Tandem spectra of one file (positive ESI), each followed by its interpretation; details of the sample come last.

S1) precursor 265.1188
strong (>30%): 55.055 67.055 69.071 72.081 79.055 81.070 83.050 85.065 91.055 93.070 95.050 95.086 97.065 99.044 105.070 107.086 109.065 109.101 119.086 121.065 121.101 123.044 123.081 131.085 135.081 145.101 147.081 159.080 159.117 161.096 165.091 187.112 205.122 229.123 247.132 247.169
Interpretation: [M+H]+ of C13H16N2O4, probably Phenylacetylglutamine, NC(=O)CCC(NC(=O)Cc1ccccc1)C(=O)O. Likely class: Carboxylic acids and derivatives. This scan alone may not settle the call. tR 103 s.
Peak formulas, by exact mass: 165.091: C10H13O2+ | 161.096: C11H13O+ | 159.117: C12H15+ | 159.080: C11H11O+ | 147.081: C10H11O+ | 145.101: C11H13+ | 135.081: C9H11O+ | 131.085: C10H11+ | 123.044: C7H7O2+ | 121.065: C8H9O+ | 119.086: C9H11+ | 109.101: C8H13+ | 109.065: C7H9O+ | 107.086: C8H11+ | 105.070: C8H9+ | 99.044: C5H7O2+ | 97.065: C6H9O+ | 95.086: C7H11+ | 95.050: C6H7O+ | 93.070: C7H9+ | 91.055: C7H7+ benzyl/tropylium | 85.065: C5H9O+ | 83.050: C5H7O+ | 81.070: C6H9+ | 79.055: C6H7+ | 72.081: C4H10N+ | 69.071: C5H9+ | 67.055: C5H7+ | 55.055: C4H7+
Candidates for C13H16N2O4 [M+H]+, with the chance of each: 74% Phenylacetylglutamine, NC(=O)CCC(NC(=O)Cc1ccccc1)C(=O)O | 26% not listed

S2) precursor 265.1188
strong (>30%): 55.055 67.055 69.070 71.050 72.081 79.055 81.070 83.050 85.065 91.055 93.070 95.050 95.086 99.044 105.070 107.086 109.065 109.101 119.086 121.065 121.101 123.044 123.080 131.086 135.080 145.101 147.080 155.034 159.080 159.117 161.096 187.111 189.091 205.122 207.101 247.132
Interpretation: Composition C13H17N2O4+; not identified further. Likely class: Carboxylic acids and derivatives. This scan alone may not settle the call. tR 104 s.
Peak formulas, by exact mass: 207.101: C12H15O3+ | 189.091: C12H13O2+ | 161.096: C11H13O+ | 159.117: C12H15+ | 159.080: C11H11O+ | 155.034: C7H7O4+ | 147.080: C10H11O+ | 145.101: C11H13+ | 135.080: C9H11O+ | 131.086: C10H11+ | 123.044: C7H7O2+ | 121.065: C8H9O+ | 119.086: C9H11+ | 109.101: C8H13+ | 109.065: C7H9O+ | 107.086: C8H11+ | 105.070: C8H9+ | 99.044: C5H7O2+ | 95.086: C7H11+ | 95.050: C6H7O+ | 93.070: C7H9+ | 91.055: C7H7+ | 85.065: C5H9O+ | 83.050: C5H7O+ | 81.070: C6H9+ | 79.055: C6H7+ | 72.081: C4H10N+ | 71.050: C4H7O+ | 69.070: C5H9+ | 67.055: C5H7+ | 55.055: C4H7+

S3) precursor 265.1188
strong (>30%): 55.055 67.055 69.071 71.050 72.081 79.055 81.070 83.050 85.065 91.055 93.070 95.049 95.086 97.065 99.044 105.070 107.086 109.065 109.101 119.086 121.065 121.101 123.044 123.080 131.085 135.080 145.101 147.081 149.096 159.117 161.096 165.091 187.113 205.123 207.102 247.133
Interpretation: Composition C13H17N2O4+; not identified further. This scan alone may not settle the call. tR 105 s.
Peak formulas, by exact mass: 207.102: C12H15O3+ | 165.091: C10H13O2+ | 161.096: C11H13O+ | 159.117: C12H15+ | 149.096: C10H13O+ | 147.081: C10H11O+ | 145.101: C11H13+ | 135.080: C9H11O+ | 131.085: C10H11+ | 123.044: C7H7O2+ | 121.065: C8H9O+ | 119.086: C9H11+ | 109.101: C8H13+ | 109.065: C7H9O+ | 107.086: C8H11+ | 105.070: C8H9+ | 99.044: C5H7O2+ | 97.065: C6H9O+ | 95.086: C7H11+ | 95.049: C6H7O+ | 93.070: C7H9+ | 91.055: C7H7+ | 85.065: C5H9O+ | 83.050: C5H7O+ | 81.070: C6H9+ | 79.055: C6H7+ | 72.081: C4H10N+ | 71.050: C4H7O+ | 69.071: C5H9+ | 67.055: C5H7+ | 55.055: C4H7+

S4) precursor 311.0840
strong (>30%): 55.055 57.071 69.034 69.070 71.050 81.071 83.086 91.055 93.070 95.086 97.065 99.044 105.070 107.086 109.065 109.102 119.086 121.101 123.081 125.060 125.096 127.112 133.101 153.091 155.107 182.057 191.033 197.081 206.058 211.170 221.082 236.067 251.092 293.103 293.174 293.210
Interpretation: Reads as calcium adduct ion (CaC16H17NO3+). This scan alone may not settle the call. tR 105 s.

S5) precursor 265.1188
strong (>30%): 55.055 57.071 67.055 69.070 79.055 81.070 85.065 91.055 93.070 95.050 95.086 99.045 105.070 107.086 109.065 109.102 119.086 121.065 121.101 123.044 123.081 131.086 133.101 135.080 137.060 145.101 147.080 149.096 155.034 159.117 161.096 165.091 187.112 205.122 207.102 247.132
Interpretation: [M+H]+ of C13H16N2O4, probably Phenylacetylglutamine, NC(=O)CCC(NC(=O)Cc1ccccc1)C(=O)O. Likely class: Carboxylic acids and derivatives. This scan alone may not settle the call. tR 105 s.
Peak formulas, by exact mass: 207.102: C12H15O3+ | 165.091: C10H13O2+ | 161.096: C11H13O+ | 159.117: C12H15+ | 155.034: C7H7O4+ | 149.096: C10H13O+ | 147.080: C10H11O+ | 145.101: C11H13+ | 137.060: C8H9O2+ | 135.080: C9H11O+ | 133.101: C10H13+ | 131.086: C10H11+ | 123.044: C7H7O2+ | 121.065: C8H9O+ | 119.086: C9H11+ | 109.102: C8H13+ | 109.065: C7H9O+ | 107.086: C8H11+ | 105.070: C8H9+ | 99.045: C5H7O2+ | 95.086: C7H11+ | 95.050: C6H7O+ | 93.070: C7H9+ | 91.055: C7H7+ benzyl/tropylium | 85.065: C5H9O+ | 81.070: C6H9+ | 79.055: C6H7+ | 69.070: C5H9+ | 67.055: C5H7+ | 57.071: C4H9+ | 55.055: C4H7+
Candidates for C13H16N2O4 [M+H]+, with the chance of each: 72% Phenylacetylglutamine, NC(=O)CCC(NC(=O)Cc1ccccc1)C(=O)O | 4% (2-phenylacetyl) (2S)-2,5-diamino-5-oxopentanoate, NC(=O)CCC(N)C(=O)OC(=O)Cc1ccccc1 | 24% not listed

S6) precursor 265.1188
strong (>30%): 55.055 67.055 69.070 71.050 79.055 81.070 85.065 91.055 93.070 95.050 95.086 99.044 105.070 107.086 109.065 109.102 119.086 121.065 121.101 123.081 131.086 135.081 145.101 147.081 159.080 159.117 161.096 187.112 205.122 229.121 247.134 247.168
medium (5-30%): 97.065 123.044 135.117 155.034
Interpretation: [M+H]+ of C13H16N2O4, probably Phenylacetylglutamine, NC(=O)CCC(NC(=O)Cc1ccccc1)C(=O)O. Likely class: Carboxylic acids and derivatives. This scan alone may not settle the call. tR 106 s.
Peak formulas, by exact mass: 161.096: C11H13O+ | 159.117: C12H15+ | 159.080: C11H11O+ | 155.034: C7H7O4+ | 147.081: C10H11O+ | 145.101: C11H13+ | 135.117: C10H15+ | 135.081: C9H11O+ | 131.086: C10H11+ | 123.044: C7H7O2+ | 121.065: C8H9O+ | 119.086: C9H11+ | 109.102: C8H13+ | 109.065: C7H9O+ | 107.086: C8H11+ | 105.070: C8H9+ | 99.044: C5H7O2+ | 97.065: C6H9O+ | 95.086: C7H11+ | 95.050: C6H7O+ | 93.070: C7H9+ | 91.055: C7H7+ benzyl/tropylium | 85.065: C5H9O+ | 81.070: C6H9+ | 79.055: C6H7+ | 71.050: C4H7O+ | 69.070: C5H9+ | 67.055: C5H7+ | 55.055: C4H7+
Candidates for C13H16N2O4 [M+H]+, with the chance of each: 74% Phenylacetylglutamine, NC(=O)CCC(NC(=O)Cc1ccccc1)C(=O)O | 26% not listed

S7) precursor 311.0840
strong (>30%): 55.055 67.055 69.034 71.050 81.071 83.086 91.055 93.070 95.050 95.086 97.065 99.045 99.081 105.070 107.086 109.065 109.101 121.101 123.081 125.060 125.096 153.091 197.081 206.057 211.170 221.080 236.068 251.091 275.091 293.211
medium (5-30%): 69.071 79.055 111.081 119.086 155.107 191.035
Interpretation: Reads as calcium adduct ion (CaC16H17NO3+). This scan alone may not settle the call. tR 106 s.

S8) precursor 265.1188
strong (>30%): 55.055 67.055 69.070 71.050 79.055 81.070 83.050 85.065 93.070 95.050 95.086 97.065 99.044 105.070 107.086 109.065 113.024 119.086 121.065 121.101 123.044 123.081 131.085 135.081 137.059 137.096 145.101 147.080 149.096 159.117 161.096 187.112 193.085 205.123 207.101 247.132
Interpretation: [M+H]+ of C13H16N2O4, probably Phenylacetylglutamine, NC(=O)CCC(NC(=O)Cc1ccccc1)C(=O)O. Likely class: Carboxylic acids and derivatives. This scan alone may not settle the call. tR 106 s.
Peak formulas, by exact mass: 207.101: C12H15O3+ | 193.085: C11H13O3+ | 161.096: C11H13O+ | 159.117: C12H15+ | 149.096: C10H13O+ | 147.080: C10H11O+ | 145.101: C11H13+ | 137.096: C9H13O+ | 137.059: C8H9O2+ | 135.081: C9H11O+ | 131.085: C10H11+ | 123.044: C7H7O2+ | 121.065: C8H9O+ | 119.086: C9H11+ | 113.024: C5H5O3+ | 109.065: C7H9O+ | 107.086: C8H11+ | 105.070: C8H9+ | 99.044: C5H7O2+ | 97.065: C6H9O+ | 95.086: C7H11+ | 95.050: C6H7O+ | 93.070: C7H9+ | 85.065: C5H9O+ | 83.050: C5H7O+ | 81.070: C6H9+ | 79.055: C6H7+ | 71.050: C4H7O+ | 69.070: C5H9+ | 67.055: C5H7+ | 55.055: C4H7+
Candidates for C13H16N2O4 [M+H]+, with the chance of each: 74% Phenylacetylglutamine, NC(=O)CCC(NC(=O)Cc1ccccc1)C(=O)O | 26% not listed

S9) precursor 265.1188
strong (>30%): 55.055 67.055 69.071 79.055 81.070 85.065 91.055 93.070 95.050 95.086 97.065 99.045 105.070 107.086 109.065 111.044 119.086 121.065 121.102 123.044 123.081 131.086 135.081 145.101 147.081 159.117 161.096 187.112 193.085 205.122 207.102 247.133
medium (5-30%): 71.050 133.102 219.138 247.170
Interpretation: [M+H]+ of C13H16N2O4, probably Phenylacetylglutamine, NC(=O)CCC(NC(=O)Cc1ccccc1)C(=O)O. Likely class: Carboxylic acids and derivatives. This scan alone may not settle the call. tR 107 s.
Peak formulas, by exact mass: 207.102: C12H15O3+ | 193.085: C11H13O3+ | 161.096: C11H13O+ | 159.117: C12H15+ | 147.081: C10H11O+ | 145.101: C11H13+ | 135.081: C9H11O+ | 133.102: C10H13+ | 131.086: C10H11+ | 123.044: C7H7O2+ | 121.065: C8H9O+ | 119.086: C9H11+ | 111.044: C6H7O2+ | 109.065: C7H9O+ | 107.086: C8H11+ | 105.070: C8H9+ | 99.045: C5H7O2+ | 97.065: C6H9O+ | 95.086: C7H11+ | 95.050: C6H7O+ | 93.070: C7H9+ | 91.055: C7H7+ benzyl/tropylium | 85.065: C5H9O+ | 81.070: C6H9+ | 79.055: C6H7+ | 71.050: C4H7O+ | 69.071: C5H9+ | 67.055: C5H7+ | 55.055: C4H7+
Candidates for C13H16N2O4 [M+H]+, with the chance of each: 72% Phenylacetylglutamine, NC(=O)CCC(NC(=O)Cc1ccccc1)C(=O)O | 28% not listed

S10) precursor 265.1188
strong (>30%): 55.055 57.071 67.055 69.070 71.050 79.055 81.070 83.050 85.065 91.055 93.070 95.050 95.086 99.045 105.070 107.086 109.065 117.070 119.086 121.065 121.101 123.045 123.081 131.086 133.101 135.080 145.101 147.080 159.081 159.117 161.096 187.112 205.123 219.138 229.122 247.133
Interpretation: Composition C13H17N2O4+; not identified further. Likely class: Carboxylic acids and derivatives. This scan alone may not settle the call. tR 108 s.
Peak formulas, by exact mass: 161.096: C11H13O+ | 159.117: C12H15+ | 159.081: C11H11O+ | 147.080: C10H11O+ | 145.101: C11H13+ | 135.080: C9H11O+ | 133.101: C10H13+ | 131.086: C10H11+ | 123.045: C7H7O2+ | 121.065: C8H9O+ | 119.086: C9H11+ | 117.070: C9H9+ | 109.065: C7H9O+ | 107.086: C8H11+ | 105.070: C8H9+ | 99.045: C5H7O2+ | 95.086: C7H11+ | 95.050: C6H7O+ | 93.070: C7H9+ | 91.055: C7H7+ | 85.065: C5H9O+ | 83.050: C5H7O+ | 81.070: C6H9+ | 79.055: C6H7+ | 71.050: C4H7O+ | 69.070: C5H9+ | 67.055: C5H7+ | 57.071: C4H9+ | 55.055: C4H7+

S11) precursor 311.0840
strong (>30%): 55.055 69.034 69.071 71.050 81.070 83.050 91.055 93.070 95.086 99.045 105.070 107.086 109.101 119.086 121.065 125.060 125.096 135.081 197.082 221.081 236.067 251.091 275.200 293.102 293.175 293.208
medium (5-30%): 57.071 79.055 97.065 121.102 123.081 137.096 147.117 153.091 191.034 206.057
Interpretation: Reads as calcium adduct ion (CaC16H17NO3+). This scan alone may not settle the call. tR 108 s.

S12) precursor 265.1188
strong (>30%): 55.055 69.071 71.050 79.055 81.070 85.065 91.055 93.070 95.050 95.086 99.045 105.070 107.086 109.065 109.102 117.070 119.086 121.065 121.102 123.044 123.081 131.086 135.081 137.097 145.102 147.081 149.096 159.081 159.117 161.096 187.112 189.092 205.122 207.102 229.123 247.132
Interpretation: [M+H]+ of C13H16N2O4, probably Phenylacetylglutamine, NC(=O)CCC(NC(=O)Cc1ccccc1)C(=O)O. Likely class: Carboxylic acids and derivatives. This scan alone may not settle the call. tR 108 s.
Peak formulas, by exact mass: 207.102: C12H15O3+ | 189.092: C12H13O2+ | 161.096: C11H13O+ | 159.117: C12H15+ | 159.081: C11H11O+ | 149.096: C10H13O+ | 147.081: C10H11O+ | 145.102: C11H13+ | 137.097: C9H13O+ | 135.081: C9H11O+ | 131.086: C10H11+ | 123.044: C7H7O2+ | 121.065: C8H9O+ | 119.086: C9H11+ | 117.070: C9H9+ | 109.102: C8H13+ | 109.065: C7H9O+ | 107.086: C8H11+ | 105.070: C8H9+ | 99.045: C5H7O2+ | 95.086: C7H11+ | 95.050: C6H7O+ | 93.070: C7H9+ | 91.055: C7H7+ benzyl/tropylium | 85.065: C5H9O+ | 81.070: C6H9+ | 79.055: C6H7+ | 71.050: C4H7O+ | 69.071: C5H9+ | 55.055: C4H7+
Candidates for C13H16N2O4 [M+H]+, with the chance of each: 72% Phenylacetylglutamine, NC(=O)CCC(NC(=O)Cc1ccccc1)C(=O)O | 3% (2-phenylacetyl) (2S)-2,5-diamino-5-oxopentanoate, NC(=O)CCC(N)C(=O)OC(=O)Cc1ccccc1 | 25% not listed

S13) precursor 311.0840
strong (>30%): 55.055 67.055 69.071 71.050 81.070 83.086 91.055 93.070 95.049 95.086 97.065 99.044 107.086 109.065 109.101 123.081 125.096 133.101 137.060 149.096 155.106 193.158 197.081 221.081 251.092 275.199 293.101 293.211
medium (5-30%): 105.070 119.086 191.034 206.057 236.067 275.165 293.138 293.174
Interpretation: Reads as calcium adduct ion (CaC16H17NO3+). This scan alone may not settle the call. tR 109 s.

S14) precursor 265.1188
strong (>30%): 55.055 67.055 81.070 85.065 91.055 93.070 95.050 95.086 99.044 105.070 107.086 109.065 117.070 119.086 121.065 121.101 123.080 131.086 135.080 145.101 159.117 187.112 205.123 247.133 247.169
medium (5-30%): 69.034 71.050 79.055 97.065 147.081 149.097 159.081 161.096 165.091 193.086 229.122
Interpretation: Composition C13H17N2O4+; not identified further. Likely class: Carboxylic acids and derivatives. This scan alone may not settle the call. tR 109 s.
Peak formulas, by exact mass: 193.086: C11H13O3+ | 165.091: C10H13O2+ | 161.096: C11H13O+ | 159.117: C12H15+ | 159.081: C11H11O+ | 149.097: C10H13O+ | 147.081: C10H11O+ | 145.101: C11H13+ | 135.080: C9H11O+ | 131.086: C10H11+ | 121.065: C8H9O+ | 119.086: C9H11+ | 117.070: C9H9+ | 109.065: C7H9O+ | 107.086: C8H11+ | 105.070: C8H9+ | 99.044: C5H7O2+ | 97.065: C6H9O+ | 95.086: C7H11+ | 95.050: C6H7O+ | 93.070: C7H9+ | 91.055: C7H7+ | 85.065: C5H9O+ | 81.070: C6H9+ | 79.055: C6H7+ | 71.050: C4H7O+ | 69.034: C4H5O+ | 67.055: C5H7+ | 55.055: C4H7+

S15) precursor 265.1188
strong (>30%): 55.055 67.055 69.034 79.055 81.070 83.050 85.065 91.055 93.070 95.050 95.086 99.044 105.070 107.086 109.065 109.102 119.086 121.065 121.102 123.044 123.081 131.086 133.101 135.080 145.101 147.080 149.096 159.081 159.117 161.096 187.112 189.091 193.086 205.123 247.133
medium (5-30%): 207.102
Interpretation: Composition C13H17N2O4+; not identified further. Likely class: Carboxylic acids and derivatives. This scan alone may not settle the call. tR 110 s.
Peak formulas, by exact mass: 207.102: C12H15O3+ | 193.086: C11H13O3+ | 189.091: C12H13O2+ | 161.096: C11H13O+ | 159.117: C12H15+ | 159.081: C11H11O+ | 149.096: C10H13O+ | 147.080: C10H11O+ | 145.101: C11H13+ | 135.080: C9H11O+ | 133.101: C10H13+ | 131.086: C10H11+ | 123.044: C7H7O2+ | 121.065: C8H9O+ | 119.086: C9H11+ | 109.102: C8H13+ | 109.065: C7H9O+ | 107.086: C8H11+ | 105.070: C8H9+ | 99.044: C5H7O2+ | 95.086: C7H11+ | 95.050: C6H7O+ | 93.070: C7H9+ | 91.055: C7H7+ | 85.065: C5H9O+ | 83.050: C5H7O+ | 81.070: C6H9+ | 79.055: C6H7+ | 69.034: C4H5O+ | 67.055: C5H7+ | 55.055: C4H7+

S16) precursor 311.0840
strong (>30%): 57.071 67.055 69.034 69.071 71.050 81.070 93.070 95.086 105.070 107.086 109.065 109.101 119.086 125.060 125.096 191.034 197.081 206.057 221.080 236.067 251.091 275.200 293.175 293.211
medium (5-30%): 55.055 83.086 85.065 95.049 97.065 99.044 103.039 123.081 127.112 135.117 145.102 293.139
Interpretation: Reads as calcium adduct ion (CaC16H17NO3+). This scan alone may not settle the call. tR 110 s.

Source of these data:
Source given for the study: chemicals
Instrument: Q Exactive Plus
Setting: Bench surface
Dose: 1 uM
Time: 45 min
Material: carnitine
Project: Swabbing Project Massive Documents data
